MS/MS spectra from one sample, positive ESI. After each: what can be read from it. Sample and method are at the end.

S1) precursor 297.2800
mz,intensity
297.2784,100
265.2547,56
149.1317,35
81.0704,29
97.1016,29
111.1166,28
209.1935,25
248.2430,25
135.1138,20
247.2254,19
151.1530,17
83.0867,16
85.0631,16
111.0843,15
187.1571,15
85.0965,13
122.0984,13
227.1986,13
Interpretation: Precursor loses CH4O to 265.2547. Peaks explained: 111.1166 C8H15+, 97.1016 C7H13+, 83.0867 C6H11+, 81.0704 C6H9+. Ion formula probably C19H37O2+. RT 10.3 min.

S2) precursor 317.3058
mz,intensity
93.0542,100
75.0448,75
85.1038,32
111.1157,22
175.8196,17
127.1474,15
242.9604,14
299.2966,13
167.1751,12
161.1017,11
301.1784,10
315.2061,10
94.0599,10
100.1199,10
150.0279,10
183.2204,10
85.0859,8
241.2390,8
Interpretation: Precursor loses H2O to 299.2966. A weak lead: MG O-16:0, C19H40O3, [M+H]+. Estimated probability 0.56. RT 10.5 min.

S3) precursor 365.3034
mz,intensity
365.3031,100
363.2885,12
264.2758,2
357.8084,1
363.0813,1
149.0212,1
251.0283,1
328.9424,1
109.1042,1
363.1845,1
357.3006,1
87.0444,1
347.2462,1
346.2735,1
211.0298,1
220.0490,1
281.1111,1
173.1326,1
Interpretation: Fragments with one fitting formula: 87.0444 C4H7O2+. RT 10.7 min.

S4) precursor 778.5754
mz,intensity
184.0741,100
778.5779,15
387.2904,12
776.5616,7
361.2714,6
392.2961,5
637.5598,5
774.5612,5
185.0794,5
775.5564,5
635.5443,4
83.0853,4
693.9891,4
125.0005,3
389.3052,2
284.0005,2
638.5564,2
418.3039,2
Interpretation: Fragments: 387.2904 C25H39O3+, 184.0741 C5H15NO4P+. Ion formula probably C45H81NO7P+. Class: Glycerophospholipids. Estimated probability 0.83. RT 11.9 min.

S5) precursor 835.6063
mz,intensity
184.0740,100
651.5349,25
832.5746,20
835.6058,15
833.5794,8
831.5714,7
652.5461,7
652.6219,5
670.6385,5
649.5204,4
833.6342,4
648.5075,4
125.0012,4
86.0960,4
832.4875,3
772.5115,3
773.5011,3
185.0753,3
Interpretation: Probably PC 40:6, C48H84NO8P, as [M+H]+. What was isolated is the M+1 isotope of that ion. Estimated probability 0.75. RT 12.8 min.

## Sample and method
Organism or sample type: Mus musculus
Acquired on: Bruker impact HD (Q-TOF)
Preparation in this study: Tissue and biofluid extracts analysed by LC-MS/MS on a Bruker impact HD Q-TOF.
Run details: material: colon; time: embryonic day 17.5; treatment: saline (vehicle control)
Title: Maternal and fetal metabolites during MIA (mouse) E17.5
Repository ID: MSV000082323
